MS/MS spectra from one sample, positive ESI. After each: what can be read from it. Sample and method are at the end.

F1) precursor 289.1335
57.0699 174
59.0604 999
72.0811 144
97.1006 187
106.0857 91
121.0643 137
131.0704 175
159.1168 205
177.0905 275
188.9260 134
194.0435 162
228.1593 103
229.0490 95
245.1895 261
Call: By mass alone: 159.1168 C12H15+, 131.0704 C6H11O3+, 106.0857 C4H12NO2+, 97.1006 C7H13+, 72.0811 C4H10N+, 59.0604 C2H7N2+, 57.0699 C4H9+. Tentative formulas, best first: C19H17N2O+ 0.37. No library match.

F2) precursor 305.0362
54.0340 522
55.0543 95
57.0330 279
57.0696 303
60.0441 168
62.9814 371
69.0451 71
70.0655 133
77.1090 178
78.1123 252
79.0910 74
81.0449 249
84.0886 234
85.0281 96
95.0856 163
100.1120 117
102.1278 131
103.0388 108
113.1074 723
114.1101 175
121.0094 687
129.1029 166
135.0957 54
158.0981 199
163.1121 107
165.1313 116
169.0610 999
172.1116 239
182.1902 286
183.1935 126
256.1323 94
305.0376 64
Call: By mass alone: 169.0610 C7H9N2O3+, 103.0388 C4H7O3+, 102.1278 C6H16N+, 100.1120 C6H14N+, 95.0856 C7H11+, 85.0281 C4H5O2+, 81.0449 C4H5N2+, 70.0655 C4H8N+, 69.0451 C3H5N2+, 60.0441 C2H6NO+, 57.0696 C4H9+, 57.0330 C3H5O+, 55.0543 C4H7+, 54.0340 C3H4N+. Formula: undetermined. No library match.

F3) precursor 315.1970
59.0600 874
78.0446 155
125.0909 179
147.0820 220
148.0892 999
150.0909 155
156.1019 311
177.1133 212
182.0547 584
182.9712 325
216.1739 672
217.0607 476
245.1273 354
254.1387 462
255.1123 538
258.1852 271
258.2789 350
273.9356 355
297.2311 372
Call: By mass alone: 59.0600 C2H7N2+. Formula: undetermined. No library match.

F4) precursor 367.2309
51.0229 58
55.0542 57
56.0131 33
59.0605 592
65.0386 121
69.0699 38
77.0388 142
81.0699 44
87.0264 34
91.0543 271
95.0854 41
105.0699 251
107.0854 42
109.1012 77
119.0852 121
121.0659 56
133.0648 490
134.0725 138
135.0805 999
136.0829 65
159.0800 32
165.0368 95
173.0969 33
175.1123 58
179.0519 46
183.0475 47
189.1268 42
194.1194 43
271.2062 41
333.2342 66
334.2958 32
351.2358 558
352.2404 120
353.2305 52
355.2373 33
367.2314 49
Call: By mass alone: 135.0805 C9H11O+, 119.0852 C9H11+, 109.1012 C8H13+, 105.0699 C8H9+, 91.0543 C7H7+, 77.0388 C6H5+, 65.0386 C5H5+, 59.0605 C2H7N2+, 55.0542 C4H7+, 51.0229 C4H3+. Often a marker: 91.0543 (benzyl or tropylium); isomers are possible. Formula: undetermined. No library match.

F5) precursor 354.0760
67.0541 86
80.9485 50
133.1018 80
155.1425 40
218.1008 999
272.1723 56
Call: By mass alone: 133.1018 C10H13+, 67.0541 C5H7+. Formula: undetermined. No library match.

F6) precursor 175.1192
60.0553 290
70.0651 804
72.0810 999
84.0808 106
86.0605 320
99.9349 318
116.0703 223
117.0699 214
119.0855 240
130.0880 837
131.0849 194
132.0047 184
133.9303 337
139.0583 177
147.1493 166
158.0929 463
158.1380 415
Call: [M+H]+ of C6H14N4O2, probably Arginine, NC(N)=NCCCC(N)C(=O)O. Likely class: Carboxylic acids and derivatives. Confidence 0.71.
Chance of each structure for C6H14N4O2 [M+H]+: Arginine, NC(N)=NCCCC(N)C(=O)O: 71% | something else: 29%
Fragment ions: 70.0651 = C4H8N+ (C2H7N3O2 lost) | 72.0810 = C4H10N+ (C2H5N3O2 lost) | 84.0808 = C5H10N+ (CH5N3O2 lost) | 86.0605 = C4H8NO+ (C2H7N3O lost) | 116.0703 = C5H10NO2+ (piece *CCCC(N)C(=O)O) | 158.0929 = C6H12N3O2+ (NH3 lost)

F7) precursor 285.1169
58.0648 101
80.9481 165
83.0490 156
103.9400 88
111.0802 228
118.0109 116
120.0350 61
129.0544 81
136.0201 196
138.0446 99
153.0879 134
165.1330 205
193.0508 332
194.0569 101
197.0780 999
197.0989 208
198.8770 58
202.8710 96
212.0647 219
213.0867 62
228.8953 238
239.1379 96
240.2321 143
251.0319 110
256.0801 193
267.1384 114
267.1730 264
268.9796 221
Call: By mass alone: 129.0544 C6H9O3+, 111.0802 C7H11O+, 83.0490 C5H7O+, 58.0648 C3H8N+. Formula: undetermined. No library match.

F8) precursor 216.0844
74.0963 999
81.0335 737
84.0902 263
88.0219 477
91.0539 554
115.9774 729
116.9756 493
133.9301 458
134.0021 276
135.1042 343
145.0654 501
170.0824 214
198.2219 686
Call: By mass alone: 91.0539 C7H7+, 74.0963 C4H12N+. Often a marker: 91.0539 (benzyl or tropylium); isomers are possible. Formula: undetermined. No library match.

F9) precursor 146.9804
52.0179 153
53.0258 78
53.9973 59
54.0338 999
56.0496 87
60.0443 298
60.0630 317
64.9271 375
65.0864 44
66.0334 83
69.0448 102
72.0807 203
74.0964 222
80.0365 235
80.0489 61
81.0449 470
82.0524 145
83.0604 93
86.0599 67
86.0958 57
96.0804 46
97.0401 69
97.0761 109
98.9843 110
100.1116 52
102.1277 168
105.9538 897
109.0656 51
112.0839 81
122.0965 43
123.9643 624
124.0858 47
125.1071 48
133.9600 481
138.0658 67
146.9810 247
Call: Formula: undetermined. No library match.

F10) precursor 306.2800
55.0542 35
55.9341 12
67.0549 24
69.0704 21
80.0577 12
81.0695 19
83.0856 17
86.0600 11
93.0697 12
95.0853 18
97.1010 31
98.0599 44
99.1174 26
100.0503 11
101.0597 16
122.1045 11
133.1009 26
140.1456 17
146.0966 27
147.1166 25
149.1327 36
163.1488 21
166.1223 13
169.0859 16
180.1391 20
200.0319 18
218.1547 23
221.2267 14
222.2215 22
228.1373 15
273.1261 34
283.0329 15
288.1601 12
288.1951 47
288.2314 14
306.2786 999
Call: Best ion formula, uncertain: C20H36NO+. Confidence 0.77.
Fragment ions: 55.0542 = C4H7+ | 67.0549 = C5H7+ | 69.0704 = C5H9+ | 81.0695 = C6H9+ | 83.0856 = C6H11+ | 86.0600 = C4H8NO+ | 93.0697 = C7H9+ | 95.0853 = C7H11+ | 97.1010 = C7H13+ | 98.0599 = C5H8NO+ | 99.1174 = C7H15+ | 133.1009 = C10H13+ (C10H23NO lost) | 146.0966 = C10H12N+ (C10H24O lost) | 147.1166 = C11H15+ (C9H21NO lost) | 149.1327 = C11H17+ (C9H19NO lost) | 163.1488 = C12H19+ (C8H17NO lost) | 166.1223 = C10H16NO+ (C10H20 lost) | 180.1391 = C11H18NO+ (C9H18 lost) | 221.2267 = C16H29+ (C4H7NO lost) | 222.2215 = C15H28N+ (C5H8O lost) | 306.2786 = precursor

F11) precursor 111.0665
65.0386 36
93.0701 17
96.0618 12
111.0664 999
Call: Best ion formula, uncertain: C4H7N4+.

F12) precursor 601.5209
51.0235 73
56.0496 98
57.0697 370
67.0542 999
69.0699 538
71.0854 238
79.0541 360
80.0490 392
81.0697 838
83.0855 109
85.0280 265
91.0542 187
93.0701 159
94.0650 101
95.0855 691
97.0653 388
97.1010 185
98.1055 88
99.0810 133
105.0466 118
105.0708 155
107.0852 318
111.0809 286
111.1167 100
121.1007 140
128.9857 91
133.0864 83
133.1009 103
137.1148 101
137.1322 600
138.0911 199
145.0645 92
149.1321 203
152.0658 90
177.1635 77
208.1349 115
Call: Best ion formula, uncertain: C39H69O4+.
Fragment ions: 51.0235 = C4H3+ | 57.0697 = C4H9+ | 67.0542 = C5H7+ | 69.0699 = C5H9+ | 71.0854 = C5H11+ | 79.0541 = C6H7+ | 81.0697 = C6H9+ | 83.0855 = C6H11+ | 85.0280 = C4H5O2+ | 91.0542 = C7H7+ | 93.0701 = C7H9+ | 95.0855 = C7H11+ | 97.0653 = C6H9O+ | 97.1010 = C7H13+ | 99.0810 = C6H11O+ | 105.0708 = C8H9+ | 107.0852 = C8H11+ | 111.0809 = C7H11O+ | 111.1167 = C8H15+ | 121.1007 = C9H13+ | 133.1009 = C10H13+ | 137.1322 = C10H17+ | 145.0645 = C10H9O+ | 149.1321 = C11H17+ | 177.1635 = C13H21+

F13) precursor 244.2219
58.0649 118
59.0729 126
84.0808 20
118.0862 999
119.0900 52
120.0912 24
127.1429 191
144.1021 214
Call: Formula: undetermined. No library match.

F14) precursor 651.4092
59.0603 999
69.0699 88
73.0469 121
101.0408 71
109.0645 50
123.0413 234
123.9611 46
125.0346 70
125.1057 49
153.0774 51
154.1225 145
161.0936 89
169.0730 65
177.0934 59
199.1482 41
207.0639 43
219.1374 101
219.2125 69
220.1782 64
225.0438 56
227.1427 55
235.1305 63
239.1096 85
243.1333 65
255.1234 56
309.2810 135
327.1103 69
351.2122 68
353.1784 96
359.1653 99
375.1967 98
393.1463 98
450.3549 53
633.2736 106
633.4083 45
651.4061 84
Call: By mass alone: 154.1225 C9H16NO+, 125.0346 C5H5N2O2+, 69.0699 C5H9+, 59.0603 C2H7N2+. Formula: undetermined. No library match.

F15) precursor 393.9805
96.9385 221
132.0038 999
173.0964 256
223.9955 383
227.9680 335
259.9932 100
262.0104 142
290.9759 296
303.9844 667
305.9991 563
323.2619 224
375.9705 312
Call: Mass differences fit H2O to 375.9705. Tentative formulas, best first: C14H8N3O7S2+ 0.39. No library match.

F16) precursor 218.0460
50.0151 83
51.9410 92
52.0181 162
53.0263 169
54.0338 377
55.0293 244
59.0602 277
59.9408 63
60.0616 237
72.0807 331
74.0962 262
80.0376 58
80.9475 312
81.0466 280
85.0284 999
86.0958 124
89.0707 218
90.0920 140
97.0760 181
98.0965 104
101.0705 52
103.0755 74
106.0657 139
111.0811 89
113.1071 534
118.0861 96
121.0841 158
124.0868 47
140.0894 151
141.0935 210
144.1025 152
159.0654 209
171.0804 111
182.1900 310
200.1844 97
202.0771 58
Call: By mass alone: 85.0284 C4H5O2+, 55.0293 C2H3N2+, 54.0338 C3H4N+, 52.0181 C3H2N+. Formula: undetermined. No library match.
